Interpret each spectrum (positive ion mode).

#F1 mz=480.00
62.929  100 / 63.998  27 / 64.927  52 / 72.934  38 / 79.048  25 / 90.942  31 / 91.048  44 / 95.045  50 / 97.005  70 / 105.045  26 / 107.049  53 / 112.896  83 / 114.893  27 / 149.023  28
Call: Reads as inorganic or metal-containing ion. A better scan would help confirm this. (p = 0.78). Elutes at 37 s.

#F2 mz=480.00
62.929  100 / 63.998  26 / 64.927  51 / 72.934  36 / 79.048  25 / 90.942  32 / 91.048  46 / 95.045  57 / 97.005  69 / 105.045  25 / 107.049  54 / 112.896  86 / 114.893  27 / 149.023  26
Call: Reads as inorganic or metal-containing ion. A better scan would help confirm this. (p = 0.78). Elutes at 37 s.

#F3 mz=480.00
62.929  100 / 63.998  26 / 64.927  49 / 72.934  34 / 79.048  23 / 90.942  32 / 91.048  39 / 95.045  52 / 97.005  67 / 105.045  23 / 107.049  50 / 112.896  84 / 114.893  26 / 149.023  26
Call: Reads as inorganic or metal-containing ion. A better scan would help confirm this. (p = 0.78). Elutes at 38 s.

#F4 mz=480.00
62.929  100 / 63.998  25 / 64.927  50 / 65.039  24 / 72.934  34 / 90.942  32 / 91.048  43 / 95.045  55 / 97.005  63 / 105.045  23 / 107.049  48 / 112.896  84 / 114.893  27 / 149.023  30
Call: Reads as inorganic or metal-containing ion. A better scan would help confirm this. (p = 0.78). Elutes at 38 s.

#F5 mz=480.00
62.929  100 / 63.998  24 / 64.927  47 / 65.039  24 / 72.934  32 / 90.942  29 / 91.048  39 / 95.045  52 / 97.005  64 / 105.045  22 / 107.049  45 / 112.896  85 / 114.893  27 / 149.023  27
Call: Reads as inorganic or metal-containing ion. A better scan would help confirm this. (p = 0.78). Elutes at 39 s.

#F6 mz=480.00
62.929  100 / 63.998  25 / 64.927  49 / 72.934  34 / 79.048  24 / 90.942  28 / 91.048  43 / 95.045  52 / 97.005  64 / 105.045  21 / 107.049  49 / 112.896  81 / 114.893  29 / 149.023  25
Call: Reads as inorganic or metal-containing ion. A better scan would help confirm this. (p = 0.78). Elutes at 40 s.

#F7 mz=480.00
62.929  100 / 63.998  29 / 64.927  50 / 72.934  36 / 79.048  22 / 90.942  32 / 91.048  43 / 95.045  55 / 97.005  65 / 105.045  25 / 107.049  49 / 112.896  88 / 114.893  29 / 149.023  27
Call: Reads as inorganic or metal-containing ion. A better scan would help confirm this. (p = 0.78). Elutes at 40 s.

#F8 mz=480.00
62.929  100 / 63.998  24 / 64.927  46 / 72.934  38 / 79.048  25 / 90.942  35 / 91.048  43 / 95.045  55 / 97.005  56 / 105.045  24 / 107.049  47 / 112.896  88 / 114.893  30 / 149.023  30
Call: Reads as inorganic or metal-containing ion. A better scan would help confirm this. (p = 0.78). Elutes at 41 s.

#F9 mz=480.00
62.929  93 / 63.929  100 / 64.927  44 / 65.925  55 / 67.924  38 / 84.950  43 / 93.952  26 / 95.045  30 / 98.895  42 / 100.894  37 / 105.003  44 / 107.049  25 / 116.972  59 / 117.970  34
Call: Reads as inorganic or metal-containing ion. (p = 0.80). Elutes at 41 s.

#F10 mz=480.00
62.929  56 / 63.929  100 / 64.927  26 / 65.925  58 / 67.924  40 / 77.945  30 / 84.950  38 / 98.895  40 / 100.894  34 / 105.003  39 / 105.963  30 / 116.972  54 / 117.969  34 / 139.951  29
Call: Reads as inorganic or metal-containing ion. (p = 0.80). Elutes at 42 s.

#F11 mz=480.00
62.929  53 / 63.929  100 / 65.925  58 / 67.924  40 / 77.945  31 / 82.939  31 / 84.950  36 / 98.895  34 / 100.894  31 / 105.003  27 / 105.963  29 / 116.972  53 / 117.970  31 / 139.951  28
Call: Reads as inorganic or metal-containing ion. (p = 0.80). Elutes at 42 s.

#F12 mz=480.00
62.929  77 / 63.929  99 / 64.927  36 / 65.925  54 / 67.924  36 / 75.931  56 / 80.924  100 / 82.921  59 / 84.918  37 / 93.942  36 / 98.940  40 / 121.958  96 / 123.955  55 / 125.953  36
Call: Reads as inorganic or metal-containing ion. (p = 0.80). Elutes at 43 s.

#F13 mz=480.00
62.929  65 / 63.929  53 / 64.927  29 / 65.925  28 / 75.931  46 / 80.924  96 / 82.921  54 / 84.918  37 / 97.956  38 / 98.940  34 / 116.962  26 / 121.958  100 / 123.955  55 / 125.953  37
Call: Reads as inorganic or metal-containing ion. (p = 0.80). Elutes at 43 s.

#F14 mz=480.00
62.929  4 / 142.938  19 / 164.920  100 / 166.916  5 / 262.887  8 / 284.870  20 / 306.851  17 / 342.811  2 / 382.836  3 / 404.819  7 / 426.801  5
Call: Reads as inorganic or metal-containing ion. (p = 0.80). Elutes at 44 s.

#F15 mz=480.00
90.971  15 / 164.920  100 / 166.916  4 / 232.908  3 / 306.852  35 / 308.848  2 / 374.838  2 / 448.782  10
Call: Reads as inorganic or metal-containing ion. (p = 0.80). Elutes at 45 s.

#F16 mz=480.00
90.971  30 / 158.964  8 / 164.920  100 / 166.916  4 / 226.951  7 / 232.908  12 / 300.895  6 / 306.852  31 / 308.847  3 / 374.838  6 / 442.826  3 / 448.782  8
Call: Reads as inorganic or metal-containing ion. (p = 0.80). Elutes at 45 s.

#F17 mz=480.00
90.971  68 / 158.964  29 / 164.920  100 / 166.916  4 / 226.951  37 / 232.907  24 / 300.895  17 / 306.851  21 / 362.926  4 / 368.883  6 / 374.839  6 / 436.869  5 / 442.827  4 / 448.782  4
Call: Reads as inorganic or metal-containing ion. (p = 0.80). Elutes at 46 s.

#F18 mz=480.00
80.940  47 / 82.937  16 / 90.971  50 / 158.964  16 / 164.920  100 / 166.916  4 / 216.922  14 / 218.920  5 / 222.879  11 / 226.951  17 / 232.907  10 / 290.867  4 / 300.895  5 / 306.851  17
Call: Reads as inorganic or metal-containing ion. (p = 0.80). Elutes at 47 s.

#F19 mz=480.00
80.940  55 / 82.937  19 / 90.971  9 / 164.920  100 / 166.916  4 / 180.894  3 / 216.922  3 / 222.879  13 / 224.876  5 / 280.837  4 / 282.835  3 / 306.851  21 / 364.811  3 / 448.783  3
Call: Reads as inorganic or metal-containing ion. (p = 0.80). Elutes at 47 s.

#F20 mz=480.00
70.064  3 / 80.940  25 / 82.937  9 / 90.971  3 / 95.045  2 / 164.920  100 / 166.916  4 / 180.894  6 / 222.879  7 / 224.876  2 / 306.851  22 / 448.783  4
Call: Reads as inorganic or metal-containing ion. (p = 0.80). Elutes at 48 s.

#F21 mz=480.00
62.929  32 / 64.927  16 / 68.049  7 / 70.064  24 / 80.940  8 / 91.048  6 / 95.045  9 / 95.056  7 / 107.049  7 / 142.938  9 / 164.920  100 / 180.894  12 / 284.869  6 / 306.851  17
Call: Reads as inorganic or metal-containing ion. A better scan would help confirm this. (p = 0.78). Elutes at 48 s.

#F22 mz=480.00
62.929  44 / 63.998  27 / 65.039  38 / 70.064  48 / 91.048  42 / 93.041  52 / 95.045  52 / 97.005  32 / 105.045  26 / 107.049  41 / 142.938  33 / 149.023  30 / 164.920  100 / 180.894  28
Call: Reads as inorganic or metal-containing ion. A better scan would help confirm this. (p = 0.78). Elutes at 49 s.

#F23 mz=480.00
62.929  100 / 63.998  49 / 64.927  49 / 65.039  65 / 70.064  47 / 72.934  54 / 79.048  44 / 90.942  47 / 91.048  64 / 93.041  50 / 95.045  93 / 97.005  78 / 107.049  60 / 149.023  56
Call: Reads as inorganic or metal-containing ion. A better scan would help confirm this. (p = 0.78). Elutes at 49 s.

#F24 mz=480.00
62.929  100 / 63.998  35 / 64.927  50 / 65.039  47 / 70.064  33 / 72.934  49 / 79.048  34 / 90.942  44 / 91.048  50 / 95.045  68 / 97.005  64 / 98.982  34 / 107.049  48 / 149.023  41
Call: Reads as inorganic or metal-containing ion. A better scan would help confirm this. (p = 0.78). Elutes at 50 s.

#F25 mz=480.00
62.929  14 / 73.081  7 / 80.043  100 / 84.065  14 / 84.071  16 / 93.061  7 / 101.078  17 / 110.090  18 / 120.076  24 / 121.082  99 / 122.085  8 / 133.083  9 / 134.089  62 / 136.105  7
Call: Reads as inorganic or metal-containing ion. A better scan would help confirm this. (p = 0.78). Elutes at 50 s.

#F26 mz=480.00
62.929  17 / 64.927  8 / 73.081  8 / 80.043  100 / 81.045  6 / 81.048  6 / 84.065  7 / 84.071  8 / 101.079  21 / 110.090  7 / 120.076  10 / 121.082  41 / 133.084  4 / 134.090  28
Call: Reads as inorganic or metal-containing ion. A better scan would help confirm this. (p = 0.78). Elutes at 51 s.

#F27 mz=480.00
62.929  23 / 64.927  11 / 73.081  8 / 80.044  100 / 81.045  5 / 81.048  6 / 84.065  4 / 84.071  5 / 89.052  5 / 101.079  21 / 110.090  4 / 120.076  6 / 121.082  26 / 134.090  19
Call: Reads as inorganic or metal-containing ion. A better scan would help confirm this. (p = 0.78). Elutes at 51 s.

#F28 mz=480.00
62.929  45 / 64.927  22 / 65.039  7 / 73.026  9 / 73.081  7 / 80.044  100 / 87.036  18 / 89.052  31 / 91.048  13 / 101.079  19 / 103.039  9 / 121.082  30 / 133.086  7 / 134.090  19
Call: Reads as inorganic or metal-containing ion. A better scan would help confirm this. (p = 0.78). Elutes at 52 s.

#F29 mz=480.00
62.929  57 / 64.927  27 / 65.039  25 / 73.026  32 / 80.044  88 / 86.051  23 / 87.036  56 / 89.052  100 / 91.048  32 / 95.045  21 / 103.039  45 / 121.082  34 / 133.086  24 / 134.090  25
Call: Reads as inorganic or metal-containing ion. A better scan would help confirm this. (p = 0.78). Elutes at 52 s.

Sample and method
Run type: blank
Method: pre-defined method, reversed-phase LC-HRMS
Tags: Network
Repository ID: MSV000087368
